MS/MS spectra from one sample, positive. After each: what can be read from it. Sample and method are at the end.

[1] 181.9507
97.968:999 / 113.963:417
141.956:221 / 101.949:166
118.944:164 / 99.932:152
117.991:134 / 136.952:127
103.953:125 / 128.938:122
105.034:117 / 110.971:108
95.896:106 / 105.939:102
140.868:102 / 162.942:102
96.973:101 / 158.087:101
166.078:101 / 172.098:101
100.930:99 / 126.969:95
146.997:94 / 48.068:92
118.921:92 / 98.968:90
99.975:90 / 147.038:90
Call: Likely inorganic or metal-containing ion. This scan alone may not settle the call. Confidence 0.78. Eluted at 959 s.

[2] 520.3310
133.087:999 (C6H13O3+ (*CCOCCOCCO)) / 177.111:436 (C8H17O4+ (*CCOCCOCCOCCO))
503.307:299 (C22H47O12+ (loss of NH3)) / 134.089:234
131.065:123 / 260.882:115
178.116:114 / 227.957:113
321.896:113 / 63.884:108
221.145:107 / 183.111:102
357.163:97 / 158.084:94
394.947:94 / 177.805:92
200.852:92 / 265.171:88
126.983:87 / 140.090:87
166.167:87 / 323.234:87
415.270:87 / 449.171:87
517.272:87 / 358.242:84
133.036:79 / 281.011:79
Call: [M+NH4]+ of C22H46O12, probably undecaethylene glycol, OCCOCCOCCOCCOCCOCCOCCOCCOCCOCCOCCO. Class: Organooxygen compounds. Confidence 0.83. Eluted at 1045 s.
Ranked candidates for C22H46O12 [M+NH4]+: undecaethylene glycol, OCCOCCOCCOCCOCCOCCOCCOCCOCCOCCOCCO, p=0.83; something else, p=0.17

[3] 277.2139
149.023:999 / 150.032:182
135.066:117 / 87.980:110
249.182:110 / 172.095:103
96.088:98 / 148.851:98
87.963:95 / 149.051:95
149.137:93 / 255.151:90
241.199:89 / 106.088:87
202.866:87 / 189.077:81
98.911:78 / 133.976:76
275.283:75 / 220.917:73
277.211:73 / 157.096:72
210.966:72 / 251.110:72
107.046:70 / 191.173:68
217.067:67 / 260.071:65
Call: Losses from the precursor: C2H4 to 249.182. Low-mass fragments fit 106.088 C4H12NO2+. No formula scored well. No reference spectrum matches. Eluted at 1120 s.

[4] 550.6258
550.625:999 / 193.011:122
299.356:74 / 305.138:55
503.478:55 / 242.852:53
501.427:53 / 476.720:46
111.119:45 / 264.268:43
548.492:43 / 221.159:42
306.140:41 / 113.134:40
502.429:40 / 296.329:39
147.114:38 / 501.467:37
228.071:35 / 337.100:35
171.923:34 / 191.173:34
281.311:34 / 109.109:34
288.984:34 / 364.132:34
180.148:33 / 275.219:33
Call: Low-mass fragments fit 113.134 C8H17+, 111.119 C8H15+. No formula scored well. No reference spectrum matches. Eluted at 1125 s.

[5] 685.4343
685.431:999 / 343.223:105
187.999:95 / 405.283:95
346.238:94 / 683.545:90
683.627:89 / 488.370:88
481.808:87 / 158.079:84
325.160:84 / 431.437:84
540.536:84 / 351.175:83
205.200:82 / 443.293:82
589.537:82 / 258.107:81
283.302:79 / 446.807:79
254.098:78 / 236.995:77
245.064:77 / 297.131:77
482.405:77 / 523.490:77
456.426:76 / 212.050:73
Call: Tentative composition C42H63NaO4P+. Another ion of the same compound would help confirm this. Eluted at 1129 s.

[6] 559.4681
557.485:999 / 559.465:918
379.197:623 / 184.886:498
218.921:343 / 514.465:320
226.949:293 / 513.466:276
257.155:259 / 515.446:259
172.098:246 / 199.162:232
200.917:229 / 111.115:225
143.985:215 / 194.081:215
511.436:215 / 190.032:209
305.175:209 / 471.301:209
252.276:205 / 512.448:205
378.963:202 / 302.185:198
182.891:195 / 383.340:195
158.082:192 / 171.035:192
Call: Losses from the precursor: CH2O2 to 513.466. Low-mass fragments fit 111.115 C8H15+. No formula scored well. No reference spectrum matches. Eluted at 1143 s.

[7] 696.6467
311.294:999 (C20H39O2+) / 696.651:295 (C43H86NO5+ precursor)
312.300:229 / 313.306:96
184.885:80 / 275.926:55
152.106:48 (C9H14NO+) / 169.125:47
245.110:45 / 325.131:45
283.278:44 / 200.824:42
596.648:41 / 627.410:41
455.338:40 / 623.522:40
241.106:39 / 242.853:39
671.439:39 / 261.898:39
670.452:39 / 159.208:37
171.022:37 / 331.210:37
515.529:37 / 526.386:37
655.480:37 / 694.545:37
Call: Tentative composition C43H86NO5+. Confidence 0.60. Eluted at 1151 s.
Ranked candidates for C43H86NO5 [M]+: 2-hydroxyethyl-methyl-bis(2-octadecanoyloxyethyl)azanium, CCCCCCCCCCCCCCCCCC(=O)OCC[N+](C)(CCO)CCOC(=O)CCCCCCCCCCCCCCCCC, p=0.14; something else, p=0.86

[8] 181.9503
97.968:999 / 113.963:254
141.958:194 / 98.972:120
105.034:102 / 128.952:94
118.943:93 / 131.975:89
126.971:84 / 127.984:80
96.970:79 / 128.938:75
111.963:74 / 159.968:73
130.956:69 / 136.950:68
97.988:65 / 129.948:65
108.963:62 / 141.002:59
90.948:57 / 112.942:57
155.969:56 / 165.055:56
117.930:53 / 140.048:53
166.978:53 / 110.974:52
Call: Likely inorganic or metal-containing ion. This scan alone may not settle the call. Confidence 0.78. Eluted at 1197 s.

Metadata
Mass spectrometer: maXis
Study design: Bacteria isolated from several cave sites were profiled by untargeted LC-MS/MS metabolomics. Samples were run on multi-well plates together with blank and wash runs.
Run type: blank
Project: Cave Bacteria Metabolic Profiling
MassIVE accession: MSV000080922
